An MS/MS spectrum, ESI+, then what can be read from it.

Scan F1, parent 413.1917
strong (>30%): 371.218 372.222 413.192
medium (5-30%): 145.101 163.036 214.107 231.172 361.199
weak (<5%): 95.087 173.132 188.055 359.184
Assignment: Tentative composition C22H30NaO6+. This scan alone may not settle the call. Some main peaks are unassigned, so the spectrum may be mixed. RT 292 s.

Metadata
Sample origin: Alternaria
Mass spectrometer: Q Exactive
Study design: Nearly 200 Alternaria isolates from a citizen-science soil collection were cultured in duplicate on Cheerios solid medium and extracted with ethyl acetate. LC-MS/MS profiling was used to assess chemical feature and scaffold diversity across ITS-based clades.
Extract: ethyl acetate
Method: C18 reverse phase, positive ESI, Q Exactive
Time: 3 weeks
Material: fungal culture extract
Project: Chemical and Genetic Fungal Diversity
